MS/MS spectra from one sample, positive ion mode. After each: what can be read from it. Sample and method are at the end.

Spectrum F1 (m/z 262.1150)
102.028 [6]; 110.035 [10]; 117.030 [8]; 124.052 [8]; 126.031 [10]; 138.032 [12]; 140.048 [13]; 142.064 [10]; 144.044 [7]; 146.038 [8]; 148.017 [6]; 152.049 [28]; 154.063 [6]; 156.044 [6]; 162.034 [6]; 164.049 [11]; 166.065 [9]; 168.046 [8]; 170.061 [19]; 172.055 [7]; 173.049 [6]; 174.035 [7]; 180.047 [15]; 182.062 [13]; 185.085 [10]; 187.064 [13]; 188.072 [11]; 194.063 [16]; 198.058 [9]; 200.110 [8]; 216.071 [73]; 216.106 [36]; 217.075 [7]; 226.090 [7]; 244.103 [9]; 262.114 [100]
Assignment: Losses from the precursor: H2O to 244.103. Formula: undetermined. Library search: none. Elutes at 25 s.

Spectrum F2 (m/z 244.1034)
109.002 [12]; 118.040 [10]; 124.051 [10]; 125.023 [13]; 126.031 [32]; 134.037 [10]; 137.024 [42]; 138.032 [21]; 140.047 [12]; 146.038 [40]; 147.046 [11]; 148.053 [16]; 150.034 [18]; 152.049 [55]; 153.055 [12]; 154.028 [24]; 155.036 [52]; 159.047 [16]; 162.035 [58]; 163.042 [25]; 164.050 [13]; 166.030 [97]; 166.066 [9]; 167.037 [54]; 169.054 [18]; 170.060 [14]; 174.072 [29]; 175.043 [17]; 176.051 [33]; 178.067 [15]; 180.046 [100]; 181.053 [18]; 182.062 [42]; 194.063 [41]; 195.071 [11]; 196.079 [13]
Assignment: Formula: undetermined. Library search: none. Elutes at 34 s.

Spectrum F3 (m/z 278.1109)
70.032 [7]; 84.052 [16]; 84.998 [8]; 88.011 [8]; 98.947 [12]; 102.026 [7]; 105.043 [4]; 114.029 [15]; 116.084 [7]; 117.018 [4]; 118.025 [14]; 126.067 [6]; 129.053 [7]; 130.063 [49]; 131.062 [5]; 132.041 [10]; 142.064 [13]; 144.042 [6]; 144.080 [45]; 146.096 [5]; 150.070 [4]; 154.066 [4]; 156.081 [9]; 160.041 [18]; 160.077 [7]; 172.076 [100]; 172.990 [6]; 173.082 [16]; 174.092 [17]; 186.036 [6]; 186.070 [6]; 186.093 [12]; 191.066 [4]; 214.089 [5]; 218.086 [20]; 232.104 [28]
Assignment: Losses from the precursor: CH2O2 to 232.104. Formula: undetermined. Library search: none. Elutes at 37 s.

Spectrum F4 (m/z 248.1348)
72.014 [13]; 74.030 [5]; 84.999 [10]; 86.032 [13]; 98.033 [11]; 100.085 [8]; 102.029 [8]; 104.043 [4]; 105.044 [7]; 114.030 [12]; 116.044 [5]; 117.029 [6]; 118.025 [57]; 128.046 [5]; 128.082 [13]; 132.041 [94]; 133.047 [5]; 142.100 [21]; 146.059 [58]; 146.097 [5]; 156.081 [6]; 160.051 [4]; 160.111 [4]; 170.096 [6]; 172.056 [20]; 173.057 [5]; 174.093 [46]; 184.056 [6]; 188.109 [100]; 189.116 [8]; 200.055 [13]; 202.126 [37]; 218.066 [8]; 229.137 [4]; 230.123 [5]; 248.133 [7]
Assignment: Formula: undetermined. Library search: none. Elutes at 46 s.

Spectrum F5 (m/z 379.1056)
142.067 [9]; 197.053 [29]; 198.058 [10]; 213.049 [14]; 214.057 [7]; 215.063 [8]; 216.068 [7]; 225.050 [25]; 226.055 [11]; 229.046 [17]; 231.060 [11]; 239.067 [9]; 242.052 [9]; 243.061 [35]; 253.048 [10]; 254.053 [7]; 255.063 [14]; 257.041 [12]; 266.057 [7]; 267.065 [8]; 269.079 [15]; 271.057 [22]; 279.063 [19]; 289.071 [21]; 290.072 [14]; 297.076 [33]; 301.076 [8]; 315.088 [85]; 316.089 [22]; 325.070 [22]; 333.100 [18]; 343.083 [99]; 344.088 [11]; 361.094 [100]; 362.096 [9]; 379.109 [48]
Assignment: Losses from the precursor: H2O to 361.094, 2 H2O to 343.083, CH2O2 to 333.100, CH2O2 + H2O to 315.088. Formula: undetermined. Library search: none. Elutes at 53 s.

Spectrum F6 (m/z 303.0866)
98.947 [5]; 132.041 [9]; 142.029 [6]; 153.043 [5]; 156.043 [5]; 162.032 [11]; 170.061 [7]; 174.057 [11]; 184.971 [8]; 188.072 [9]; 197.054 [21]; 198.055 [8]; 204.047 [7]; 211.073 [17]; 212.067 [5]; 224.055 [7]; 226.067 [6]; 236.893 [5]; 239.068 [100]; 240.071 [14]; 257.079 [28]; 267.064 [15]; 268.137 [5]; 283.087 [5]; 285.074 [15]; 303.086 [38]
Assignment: Losses from the precursor: H2O to 285.074, 2 H2O to 267.064, CH2O2 to 257.079. Formula: undetermined. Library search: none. Elutes at 98 s.

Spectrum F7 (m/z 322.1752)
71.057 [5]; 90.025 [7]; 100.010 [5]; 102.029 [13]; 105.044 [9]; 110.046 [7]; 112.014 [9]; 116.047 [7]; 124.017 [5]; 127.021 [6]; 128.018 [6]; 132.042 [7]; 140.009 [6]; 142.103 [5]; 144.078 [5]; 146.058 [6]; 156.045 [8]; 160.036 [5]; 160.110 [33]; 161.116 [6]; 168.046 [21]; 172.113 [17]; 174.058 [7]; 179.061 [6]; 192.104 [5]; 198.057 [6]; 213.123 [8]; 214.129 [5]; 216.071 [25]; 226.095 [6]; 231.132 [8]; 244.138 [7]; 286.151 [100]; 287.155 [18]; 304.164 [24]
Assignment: Losses from the precursor: H2O to 304.164. Low-mass fragments fit 172.113 C12H14N+. Formula: undetermined. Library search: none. Elutes at 139 s.

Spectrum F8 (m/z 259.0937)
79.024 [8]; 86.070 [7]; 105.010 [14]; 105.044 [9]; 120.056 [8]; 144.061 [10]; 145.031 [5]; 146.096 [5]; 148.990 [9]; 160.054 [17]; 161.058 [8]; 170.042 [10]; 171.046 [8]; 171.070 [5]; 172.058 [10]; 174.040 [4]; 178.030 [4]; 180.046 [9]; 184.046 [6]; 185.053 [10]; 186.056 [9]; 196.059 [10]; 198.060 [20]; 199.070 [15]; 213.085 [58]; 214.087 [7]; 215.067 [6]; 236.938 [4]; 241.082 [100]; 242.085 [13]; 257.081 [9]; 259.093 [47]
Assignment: Likely O=C(O)CCC1N=C(O)C(CCC(=O)O)N=C1O (C10H14N2O6, [M+H]+). Elutes at 140 s.

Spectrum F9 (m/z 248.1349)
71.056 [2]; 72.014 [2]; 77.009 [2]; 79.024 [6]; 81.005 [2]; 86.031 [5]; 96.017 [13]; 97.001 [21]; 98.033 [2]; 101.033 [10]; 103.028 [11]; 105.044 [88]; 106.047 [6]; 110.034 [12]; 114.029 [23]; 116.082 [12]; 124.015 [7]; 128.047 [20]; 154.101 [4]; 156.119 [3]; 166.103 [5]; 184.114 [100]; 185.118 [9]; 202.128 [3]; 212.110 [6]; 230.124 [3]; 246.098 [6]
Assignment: Low-mass fragments fit 116.082 C4H10N3O+, 110.034 C4H4N3O+. Formula: undetermined. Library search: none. Elutes at 163 s.

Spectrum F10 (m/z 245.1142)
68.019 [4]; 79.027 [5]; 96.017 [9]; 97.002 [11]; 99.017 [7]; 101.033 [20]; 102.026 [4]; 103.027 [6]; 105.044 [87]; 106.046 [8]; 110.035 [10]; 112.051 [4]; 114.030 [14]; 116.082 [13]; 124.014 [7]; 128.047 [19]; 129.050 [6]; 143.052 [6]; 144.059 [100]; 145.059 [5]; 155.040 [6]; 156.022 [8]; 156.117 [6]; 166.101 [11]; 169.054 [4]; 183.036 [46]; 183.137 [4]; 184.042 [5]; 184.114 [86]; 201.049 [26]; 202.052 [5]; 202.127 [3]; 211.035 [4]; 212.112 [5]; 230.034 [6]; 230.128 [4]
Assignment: Low-mass fragments fit 110.035 C4H4N3O+. Formula: undetermined. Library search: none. Elutes at 166 s.

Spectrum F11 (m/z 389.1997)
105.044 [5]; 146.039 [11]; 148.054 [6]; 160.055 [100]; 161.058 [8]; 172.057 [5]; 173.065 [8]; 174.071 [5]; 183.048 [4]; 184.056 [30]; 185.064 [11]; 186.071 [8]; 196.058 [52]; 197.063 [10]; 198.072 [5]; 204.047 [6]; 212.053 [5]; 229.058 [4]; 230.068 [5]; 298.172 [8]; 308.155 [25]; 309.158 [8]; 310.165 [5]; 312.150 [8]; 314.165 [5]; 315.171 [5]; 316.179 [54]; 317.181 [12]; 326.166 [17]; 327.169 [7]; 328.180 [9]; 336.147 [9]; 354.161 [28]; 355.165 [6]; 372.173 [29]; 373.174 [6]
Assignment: Losses from the precursor: NH3 to 372.173, H2O + NH3 to 354.161. Formula: undetermined. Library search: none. Elutes at 179 s.

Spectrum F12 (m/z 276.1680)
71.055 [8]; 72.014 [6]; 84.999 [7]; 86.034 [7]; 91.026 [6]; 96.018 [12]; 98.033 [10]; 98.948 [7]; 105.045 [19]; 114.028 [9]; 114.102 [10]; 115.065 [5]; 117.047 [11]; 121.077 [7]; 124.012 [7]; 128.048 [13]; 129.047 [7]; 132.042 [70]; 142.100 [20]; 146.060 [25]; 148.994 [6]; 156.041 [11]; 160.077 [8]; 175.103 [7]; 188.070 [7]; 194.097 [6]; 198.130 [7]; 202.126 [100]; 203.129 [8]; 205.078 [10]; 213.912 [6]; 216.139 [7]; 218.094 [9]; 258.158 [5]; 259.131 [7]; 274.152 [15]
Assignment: Low-mass fragments fit 114.102 C5H12N3+. Formula: undetermined. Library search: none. Elutes at 181 s.

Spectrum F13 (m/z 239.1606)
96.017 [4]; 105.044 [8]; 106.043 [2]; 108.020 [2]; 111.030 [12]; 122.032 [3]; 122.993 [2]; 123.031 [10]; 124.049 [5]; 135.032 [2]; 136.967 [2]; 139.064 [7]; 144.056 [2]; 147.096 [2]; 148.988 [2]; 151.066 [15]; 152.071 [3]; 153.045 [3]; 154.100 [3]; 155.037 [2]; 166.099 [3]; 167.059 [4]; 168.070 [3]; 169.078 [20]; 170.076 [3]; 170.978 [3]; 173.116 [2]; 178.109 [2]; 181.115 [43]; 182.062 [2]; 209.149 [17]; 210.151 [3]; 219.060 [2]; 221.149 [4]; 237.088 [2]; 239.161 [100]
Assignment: Losses from the precursor: CH2O to 209.149. Formula: undetermined. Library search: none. Elutes at 184 s.

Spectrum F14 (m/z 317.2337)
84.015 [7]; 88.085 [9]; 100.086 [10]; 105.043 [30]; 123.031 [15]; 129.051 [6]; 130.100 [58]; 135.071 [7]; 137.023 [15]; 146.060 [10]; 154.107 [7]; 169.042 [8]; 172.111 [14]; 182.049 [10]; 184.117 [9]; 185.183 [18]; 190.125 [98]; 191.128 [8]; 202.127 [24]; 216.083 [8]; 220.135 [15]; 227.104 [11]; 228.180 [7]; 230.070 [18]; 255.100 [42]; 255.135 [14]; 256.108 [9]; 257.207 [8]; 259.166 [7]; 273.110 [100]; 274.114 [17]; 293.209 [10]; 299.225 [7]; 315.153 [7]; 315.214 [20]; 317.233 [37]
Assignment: Low-mass fragments fit 172.111 C12H14N+, 100.086 C4H10N3+. Formula: undetermined. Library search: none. Elutes at 186 s.

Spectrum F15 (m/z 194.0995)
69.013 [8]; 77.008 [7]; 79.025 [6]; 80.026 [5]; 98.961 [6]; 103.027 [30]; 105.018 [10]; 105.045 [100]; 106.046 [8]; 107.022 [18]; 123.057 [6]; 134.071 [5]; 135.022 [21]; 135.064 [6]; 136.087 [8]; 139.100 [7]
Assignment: Formula: undetermined. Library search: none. Elutes at 186 s.

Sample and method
Organism or sample type: Bjerkandera adusta
Instrument: impact HD
Setting: wild collected, mushroom festival, rural
Material: mushroom fruiting body tissue
Extract: methanol
Data set: Mount Pisgah Mushrooms 2019 Samples
Keywords: Mushrooms, Mount Pisgah
